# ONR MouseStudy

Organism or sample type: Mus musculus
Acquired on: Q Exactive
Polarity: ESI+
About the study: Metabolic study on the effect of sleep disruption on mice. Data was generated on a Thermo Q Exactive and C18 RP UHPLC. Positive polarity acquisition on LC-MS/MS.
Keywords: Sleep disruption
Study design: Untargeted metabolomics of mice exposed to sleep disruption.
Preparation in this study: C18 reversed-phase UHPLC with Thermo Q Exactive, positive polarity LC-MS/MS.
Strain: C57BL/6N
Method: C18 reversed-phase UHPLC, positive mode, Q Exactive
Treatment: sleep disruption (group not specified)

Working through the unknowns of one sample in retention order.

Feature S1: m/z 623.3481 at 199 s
{"mass": [466.2338, 467.2386, 343.1652, 591.3168, 299.1391, 344.1715, 301.1545, 592.3224, 468.2488, 180.1018, 86.0966, 166.0861, 373.1758, 394.2132], "abundance": [999, 568, 314, 311, 204, 182, 179, 153, 146, 122, 107, 96, 93, 71], "ion": ["C26H32N3O5+", "C26H33N3O5+•", "C19H23N2O4+", "C33H43N4O6+", "C17H19N2O3+", "C16H26NO7+", "C17H21N2O3+", "", "C26H34N3O5+", "C10H14NO2+", "C5H12N+", "C9H12NO2+", "C20H25N2O5+", "C23H28N3O3+"]}
Assignment: Ion formula probably C34H47N4O7+. Confidence 0.66.

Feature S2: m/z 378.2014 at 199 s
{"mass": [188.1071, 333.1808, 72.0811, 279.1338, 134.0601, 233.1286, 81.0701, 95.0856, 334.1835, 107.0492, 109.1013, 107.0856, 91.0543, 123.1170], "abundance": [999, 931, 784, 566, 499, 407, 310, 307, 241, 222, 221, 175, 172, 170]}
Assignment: Tentative formulas, best first: C19H28N3O5+, score 0.16. Precursor loses CH3NO to 333.1808. Fragments with one fitting formula: 123.1170 C9H15+, 109.1013 C8H13+, 107.0856 C8H11+, 95.0856 C7H11+, 91.0543 C7H7+, 81.0701 C6H9+, 72.0811 C4H10N+. Commonly read as 91.0543 (benzyl or tropylium), though other structures fit.

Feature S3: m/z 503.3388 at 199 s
{"mass": [159.1171, 173.1324, 95.0856, 119.0856, 145.1012, 107.0856, 121.1012, 105.0699, 175.1482, 185.1326, 199.1478, 157.1013, 187.1480, 171.1168], "abundance": [999, 974, 899, 854, 849, 761, 736, 722, 710, 681, 678, 668, 637, 622], "ion": ["C12H15+", "C13H17+", "C7H11+", "C9H11+", "C11H13+", "C8H11+", "", "C8H9+", "C13H19+", "C14H17+", "C15H19+", "C12H13+", "C14H19+", "C13H15+"]}
Assignment: Likely formula C30H46O6 ([M+H]+, ion C30H47O6+). Confidence 0.71.

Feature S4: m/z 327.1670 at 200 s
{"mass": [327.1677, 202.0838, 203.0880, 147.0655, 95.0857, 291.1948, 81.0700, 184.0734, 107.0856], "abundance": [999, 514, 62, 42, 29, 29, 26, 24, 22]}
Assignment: Fragments with one fitting formula: 95.0857 C7H11+, 81.0700 C6H9+.

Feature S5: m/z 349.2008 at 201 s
{"mass": [180.1020, 303.1951, 285.1844, 257.1898, 349.2008, 331.1901, 304.1983, 239.1794, 286.1880, 81.0700, 258.1926, 109.1011, 95.0856, 121.1011], "abundance": [999, 400, 336, 240, 175, 139, 91, 86, 78, 64, 64, 63, 59, 44], "ion": ["", "C19H27O3+", "C19H25O2+", "C18H25O+", "C20H29O5+ precursor", "C20H27O4+", "", "C18H23+", "", "C6H9+", "", "C8H13+", "C7H11+", ""]}
Assignment: Likely formula C20H28O5 ([M+H]+, ion C20H29O5+). Confidence 0.96.
Candidates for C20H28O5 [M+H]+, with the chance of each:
Gibberellin A53, C=C1CC23CC1(O)CCC2C1(C)CCCC(C)(C(=O)O)C1C3C(=O)O 9%
C=C1CC23CC1CCC2C1(CO)CCCC(C)(C(=O)O)C1C3C(=O)O 7%
C=C1CC2(C=O)CC1CCC2C1(C)CCCC(C)(C(=O)O)C1C(=O)O 3%
something else 81%

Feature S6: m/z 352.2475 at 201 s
{"mass": [352.2491, 181.1057, 95.0856, 81.0700, 180.1019, 335.2353, 157.1014, 109.1011, 308.2213, 93.0700, 121.1010, 290.2105, 211.1483, 119.0855], "abundance": [999, 139, 120, 116, 115, 108, 96, 86, 83, 83, 83, 82, 76, 76], "ion": ["C20H34NO4+ precursor", "", "C7H11+", "C6H9+", "C10H14NO2+", "", "C12H13+", "C8H13+", "C18H30NO3+", "C7H9+", "", "C18H28NO2+", "", "C9H11+"]}
Assignment: Ion formula probably C20H34NO4+. Confidence 0.79.

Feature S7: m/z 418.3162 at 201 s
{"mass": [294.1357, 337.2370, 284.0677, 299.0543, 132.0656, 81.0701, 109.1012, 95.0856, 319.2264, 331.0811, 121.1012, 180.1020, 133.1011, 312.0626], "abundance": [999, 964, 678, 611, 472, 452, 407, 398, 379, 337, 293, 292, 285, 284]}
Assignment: Fragments with one fitting formula: 132.0656 C5H10NO3+, 109.1012 C8H13+, 95.0856 C7H11+, 81.0701 C6H9+.

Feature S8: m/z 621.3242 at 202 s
{"mass": [373.1760, 464.2184, 465.2240, 589.3032, 374.1797, 348.2079, 346.1928, 466.2314, 299.1389, 406.2140, 421.2356, 590.3015, 148.0037, 86.0966], "abundance": [999, 610, 381, 312, 215, 188, 156, 119, 110, 101, 100, 91, 83, 80], "ion": ["C20H25N2O5+", "C26H30N3O5+", "C26H31N3O5+•", "C33H41N4O6+", "", "C22H26N3O+", "", "C26H32N3O5+", "C17H19N2O3+", "", "", "", "", "C5H12N+"]}
Assignment: Ion formula probably C34H45N4O7+. Confidence 0.74.

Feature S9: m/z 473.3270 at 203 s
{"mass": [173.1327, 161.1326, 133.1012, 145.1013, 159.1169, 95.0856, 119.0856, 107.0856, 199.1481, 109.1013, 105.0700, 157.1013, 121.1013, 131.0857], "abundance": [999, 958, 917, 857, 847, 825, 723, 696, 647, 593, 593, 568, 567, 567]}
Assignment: Fragments with one fitting formula: 173.1327 C13H17+, 161.1326 C12H17+, 159.1169 C12H15+, 157.1013 C12H13+, 145.1013 C11H13+, 131.0857 C10H11+, 119.0856 C9H11+, 109.1013 C8H13+, 107.0856 C8H11+, 105.0700 C8H9+, 95.0856 C7H11+.

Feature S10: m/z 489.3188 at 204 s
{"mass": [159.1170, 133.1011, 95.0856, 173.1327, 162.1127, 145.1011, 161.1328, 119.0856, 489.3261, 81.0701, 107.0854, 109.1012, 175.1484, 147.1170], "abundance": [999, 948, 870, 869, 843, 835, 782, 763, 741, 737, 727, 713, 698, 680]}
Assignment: Fragments with one fitting formula: 173.1327 C13H17+, 161.1328 C12H17+, 159.1170 C12H15+, 147.1170 C11H15+, 145.1011 C11H13+, 119.0856 C9H11+, 109.1012 C8H13+, 107.0854 C8H11+, 95.0856 C7H11+, 81.0701 C6H9+.

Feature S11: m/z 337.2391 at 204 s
{"mass": [85.0286, 81.0701, 107.0857, 95.0856, 121.1012, 109.1011, 93.0699, 224.0919, 119.0854, 319.2289, 137.0963, 124.0760, 147.1168, 123.1169], "abundance": [999, 931, 896, 859, 800, 763, 715, 677, 572, 552, 525, 506, 480, 476], "ion": ["C4H5O2+", "C6H9+", "C8H11+", "C7H11+", "", "C8H13+", "C7H9+", "", "C9H11+", "C20H31O3+", "C9H13O+", "", "C11H15+", "C9H15+"]}
Assignment: Likely formula C20H32O4 ([M+H]+, ion C20H33O4+). A better scan would help confirm this. Confidence 0.73.

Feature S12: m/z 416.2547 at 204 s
{"mass": [198.0873, 219.1745, 102.0914, 110.0714, 152.0818, 104.0706, 220.1778, 86.0601, 156.0769, 180.0767, 104.1070, 81.0701, 99.0805, 60.0812], "abundance": [999, 973, 536, 302, 226, 206, 162, 161, 160, 125, 109, 97, 91, 90], "ion": ["C8H12N3O3+", "C15H23O+", "C5H12NO+", "C5H8N3+", "C7H10N3O+", "C4H10NO2+", "", "C4H8NO+", "C6H10N3O2+", "C8H10N3O2+", "C5H14NO+", "C6H9+", "C6H11O+", "C3H10N+"]}
Assignment: Likely formula C23H33N3O4 ([M+H]+, ion C23H34N3O4+). Confidence 0.77.
Candidates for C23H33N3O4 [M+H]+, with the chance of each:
CC(=O)NC(Cc1cncn1Cc1cc(C(C)(C)C)c(O)c(C(C)(C)C)c1)C(=O)O (in silico) 11%
CC(=O)NC(Cc1cn(Cc2cc(C(C)(C)C)c(O)c(C(C)(C)C)c2)cn1)C(=O)O (in silico) 4%
something else 85%

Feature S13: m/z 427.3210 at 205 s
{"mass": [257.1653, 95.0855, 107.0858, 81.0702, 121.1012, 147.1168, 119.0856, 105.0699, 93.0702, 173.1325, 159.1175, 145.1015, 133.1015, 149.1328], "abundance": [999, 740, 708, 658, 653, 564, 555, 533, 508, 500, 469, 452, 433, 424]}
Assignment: Fragments with one fitting formula: 173.1325 C13H17+, 159.1175 C12H15+, 149.1328 C11H17+, 147.1168 C11H15+, 145.1015 C11H13+, 119.0856 C9H11+, 107.0858 C8H11+, 105.0699 C8H9+, 95.0855 C7H11+, 93.0702 C7H9+, 81.0702 C6H9+.

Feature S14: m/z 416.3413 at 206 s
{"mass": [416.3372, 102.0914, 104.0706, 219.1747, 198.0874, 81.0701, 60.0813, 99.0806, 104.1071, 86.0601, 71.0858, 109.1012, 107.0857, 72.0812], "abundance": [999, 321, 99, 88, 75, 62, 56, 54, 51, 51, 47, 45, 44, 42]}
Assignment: Fragments with one fitting formula: 109.1012 C8H13+, 107.0857 C8H11+, 104.1071 C5H14NO+, 104.0706 C4H10NO2+, 86.0601 C4H8NO+, 81.0701 C6H9+, 72.0812 C4H10N+, 71.0858 C5H11+, 60.0813 C3H10N+. Commonly read as 104.1071 (choline), though other structures fit.

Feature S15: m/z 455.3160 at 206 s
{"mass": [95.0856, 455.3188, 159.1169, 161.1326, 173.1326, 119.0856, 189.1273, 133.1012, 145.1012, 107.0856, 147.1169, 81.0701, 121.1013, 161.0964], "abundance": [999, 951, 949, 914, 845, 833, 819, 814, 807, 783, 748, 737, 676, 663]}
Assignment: Tentative formulas, best first: C30H39N4+, score 0.09. Fragments with one fitting formula: 173.1326 C13H17+, 161.1326 C12H17+, 159.1169 C12H15+, 147.1169 C11H15+, 145.1012 C11H13+, 119.0856 C9H11+, 107.0856 C8H11+, 95.0856 C7H11+, 81.0701 C6H9+.

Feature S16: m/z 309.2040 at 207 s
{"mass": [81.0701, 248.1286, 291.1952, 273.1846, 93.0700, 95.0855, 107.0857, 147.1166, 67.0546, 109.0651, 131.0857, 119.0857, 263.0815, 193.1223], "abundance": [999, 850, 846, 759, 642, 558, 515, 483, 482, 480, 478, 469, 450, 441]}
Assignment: Precursor loses H2O to 291.1952, 2 H2O to 273.1846. Fragments with one fitting formula: 147.1166 C11H15+, 109.0651 C7H9O+, 107.0857 C8H11+, 95.0855 C7H11+, 93.0700 C7H9+, 81.0701 C6H9+, 67.0546 C5H7+.

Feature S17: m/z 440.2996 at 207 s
{"mass": [351.2320, 369.2426, 84.0809, 387.2540, 95.0856, 177.0546, 333.2208, 173.1324, 107.0855, 119.0858, 121.1011, 159.1168, 145.1013, 405.2642], "abundance": [999, 877, 842, 720, 544, 519, 471, 418, 389, 383, 368, 346, 346, 342], "ion": ["C24H31O2+", "C24H33O3+", "", "C24H35O4+", "C7H11+", "C10H9O3+", "", "C13H17+", "C8H11+", "C9H11+", "", "C12H15+", "C11H13+", "C24H37O5+"]}
Assignment: Ion formula C24H42NO6+; adduct and structure open. Class: Steroids and steroid derivatives. A better scan would help confirm this. Confidence 0.92.

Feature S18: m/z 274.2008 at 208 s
{"mass": [147.1170, 105.0699, 95.0857, 107.0857, 119.0855, 145.1013, 131.0853, 133.1012, 81.0701, 93.0700, 232.1226, 219.1382, 109.1013, 135.1170], "abundance": [999, 881, 818, 768, 747, 707, 646, 639, 555, 516, 492, 485, 483, 465], "ion": ["C11H15+", "C8H9+", "C7H11+", "C8H11+", "C9H11+", "C11H13+", "C10H11+", "", "C6H9+", "C7H9+", "", "", "C8H13+", "C10H15+"]}
Assignment: Likely formula C14H27NO4 ([M+H]+, ion C14H28NO4+). Confidence 0.71.

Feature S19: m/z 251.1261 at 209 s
{"mass": [251.1254, 104.1071, 81.0701, 233.1535, 95.0855, 109.1011, 121.1009, 133.1012, 67.0545, 93.0698, 107.0854, 209.1327, 105.0698, 205.1587], "abundance": [999, 79, 67, 61, 55, 50, 44, 39, 38, 37, 37, 36, 36, 32], "ion": ["C12H20NaO4+ precursor", "", "C6H9+", "", "C7H11+", "C8H13+", "", "", "C5H7+", "C7H9+", "C8H11+", "", "C8H9+", ""]}
Assignment: Likely formula C12H20O4 ([M+Na]+, ion C12H20NaO4+). Confidence 0.91.

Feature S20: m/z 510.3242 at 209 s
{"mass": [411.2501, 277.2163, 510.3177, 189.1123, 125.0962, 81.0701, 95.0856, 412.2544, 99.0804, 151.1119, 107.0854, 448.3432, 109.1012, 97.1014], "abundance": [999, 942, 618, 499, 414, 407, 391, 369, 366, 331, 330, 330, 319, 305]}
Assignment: Fragments with one fitting formula: 109.1012 C8H13+, 107.0854 C8H11+, 97.1014 C7H13+, 95.0856 C7H11+, 81.0701 C6H9+.

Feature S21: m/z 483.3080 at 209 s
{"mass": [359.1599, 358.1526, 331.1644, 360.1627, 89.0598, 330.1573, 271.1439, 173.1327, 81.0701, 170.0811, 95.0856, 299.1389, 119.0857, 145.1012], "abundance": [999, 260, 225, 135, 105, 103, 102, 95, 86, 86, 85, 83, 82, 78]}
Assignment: Fragments with one fitting formula: 173.1327 C13H17+, 145.1012 C11H13+, 119.0857 C9H11+, 95.0856 C7H11+, 89.0598 C4H9O2+, 81.0701 C6H9+.

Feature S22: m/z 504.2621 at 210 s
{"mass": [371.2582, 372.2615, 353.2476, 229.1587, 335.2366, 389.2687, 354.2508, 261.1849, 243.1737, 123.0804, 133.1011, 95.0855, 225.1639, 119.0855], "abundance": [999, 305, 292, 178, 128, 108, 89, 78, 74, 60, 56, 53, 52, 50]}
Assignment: Ion formula C24H42NO8S+; adduct and structure open.

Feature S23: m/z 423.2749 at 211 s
{"mass": [369.2425, 387.2536, 351.2324, 353.2481, 95.0855, 423.2798, 405.2651, 185.1323, 370.2456, 341.2463, 388.2559, 147.1167, 159.1170, 93.0698], "abundance": [999, 973, 715, 467, 419, 408, 398, 381, 364, 340, 327, 308, 287, 279], "ion": ["C24H33O3+", "C24H35O4+", "C24H31O2+", "", "C7H11+", "", "C24H37O5+", "C14H17+", "", "C23H33O2+", "", "C11H15+", "C12H15+", "C7H9+"]}
Assignment: Likely formula C24H38O6 ([M+H]+, ion C24H39O6+). Class: Steroids and steroid derivatives. Confidence 0.85.
Candidates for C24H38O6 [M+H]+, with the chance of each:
CC(CCC(=O)O)C1CCC2C3C(O)CC4CC(O)CCC4(C)C3C(=O)C(O)C12C 16%
CC(CCC(=O)O)C1CCC2C3C(=O)C(O)C4CC(O)CCC4(C)C3CC(O)C12C 13%
something else 71%

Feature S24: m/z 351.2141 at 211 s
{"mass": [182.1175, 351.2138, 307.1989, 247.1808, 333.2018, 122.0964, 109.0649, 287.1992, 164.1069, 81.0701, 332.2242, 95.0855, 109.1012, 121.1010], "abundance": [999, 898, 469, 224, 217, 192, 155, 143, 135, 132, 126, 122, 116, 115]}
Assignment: Precursor loses CH2O2 + H2O to 287.1992. Fragments with one fitting formula: 122.0964 C8H12N+, 109.1012 C8H13+, 95.0855 C7H11+, 81.0701 C6H9+.

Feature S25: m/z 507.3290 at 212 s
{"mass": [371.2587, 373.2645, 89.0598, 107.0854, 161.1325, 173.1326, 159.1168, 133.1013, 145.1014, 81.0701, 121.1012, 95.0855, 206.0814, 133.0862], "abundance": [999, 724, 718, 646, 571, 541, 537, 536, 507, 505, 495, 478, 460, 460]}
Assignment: Fragments with one fitting formula: 173.1326 C13H17+, 161.1325 C12H17+, 159.1168 C12H15+, 145.1014 C11H13+, 107.0854 C8H11+, 95.0855 C7H11+, 89.0598 C4H9O2+, 81.0701 C6H9+. Commonly read as 89.0598 (polyethylene glycol unit), though other structures fit.

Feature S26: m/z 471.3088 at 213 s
{"mass": [161.1326, 159.1169, 173.1325, 119.0856, 145.1012, 133.1012, 157.1013, 95.0856, 107.0856, 81.0701, 121.1012, 171.1168, 105.0699, 147.1169], "abundance": [999, 537, 445, 443, 422, 407, 333, 327, 303, 297, 289, 278, 276, 266], "ion": ["C12H17+", "C12H15+", "C13H17+", "C9H11+", "C11H13+", "", "C12H13+", "C7H11+", "C8H11+", "C6H9+", "", "C13H15+", "C8H9+", "C11H15+"]}
Assignment: Likely formula C29H42O5 ([M+H]+, ion C29H43O5+). Confidence 0.86.

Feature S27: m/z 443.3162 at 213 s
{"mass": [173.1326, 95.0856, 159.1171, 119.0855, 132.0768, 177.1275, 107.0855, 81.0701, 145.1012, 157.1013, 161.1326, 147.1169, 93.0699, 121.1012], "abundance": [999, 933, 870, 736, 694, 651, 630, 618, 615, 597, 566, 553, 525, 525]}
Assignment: Fragments with one fitting formula: 173.1326 C13H17+, 161.1326 C12H17+, 159.1171 C12H15+, 157.1013 C12H13+, 147.1169 C11H15+, 145.1012 C11H13+, 119.0855 C9H11+, 107.0855 C8H11+, 95.0856 C7H11+, 93.0699 C7H9+, 81.0701 C6H9+.

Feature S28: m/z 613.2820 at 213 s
{"mass": [462.2670, 337.2522, 126.0219, 480.2776, 463.2705, 180.1019, 319.2419, 227.1433, 498.2877, 209.1326, 208.0640, 181.1052, 338.2562, 481.2813], "abundance": [999, 507, 421, 337, 323, 287, 201, 190, 169, 155, 125, 120, 118, 114], "ion": ["C22H40NO9+", "", "C2H8NO3S+", "C22H42NO10+", "", "C10H14NO2+", "", "C16H19O+", "", "", "C7H14NO4S+", "", "", ""]}
Assignment: Tentatively 3-Sulfocholyltaurine, CC(CCC(=O)NCCS(=O)(=O)O)C1CCC2C3C(O)CC4CC(OS(=O)(=O)O)CCC4(C)C3CC(O)C12C or a related isomer (C26H45NO10S2, [M+NH4]+). Class: Steroids and steroid derivatives. Confidence 0.52.
Candidates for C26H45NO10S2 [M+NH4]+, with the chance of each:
3-Sulfocholyltaurine, CC(CCC(=O)NCCS(=O)(=O)O)C1CCC2C3C(O)CC4CC(OS(=O)(=O)O)CCC4(C)C3CC(O)C12C 28%
CC(CCC(=O)NCCS(=O)(=O)O)C1CCC2C3C(OS(=O)(=O)O)CC4CC(O)CCC4(C)C3CC(O)C12C 14%
CC(CCC(=O)NCCS(=O)(=O)O)C1CCC2C3C(O)CC4CC(O)CCC4(C)C3CC(OS(=O)(=O)O)C12C (in silico) 3%
something else 55%

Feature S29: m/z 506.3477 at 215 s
{"mass": [372.2617, 354.2510, 161.1326, 371.2582, 425.3081, 173.1325, 159.1170, 373.2650, 336.2403, 133.1012, 119.0855, 145.1012, 453.2996, 187.1481], "abundance": [999, 411, 393, 294, 281, 249, 245, 196, 175, 174, 172, 168, 159, 155], "ion": ["", "", "C12H17+", "C24H35O3+", "", "C13H17+", "C12H15+", "", "C16H34NO6+", "", "C9H11+", "C11H13+", "C29H41O4+", "C14H19+"]}
Assignment: Likely formula C29H44O6 ([M+NH4]+, ion C29H48NO6+). A better scan would help confirm this. Confidence 0.79.
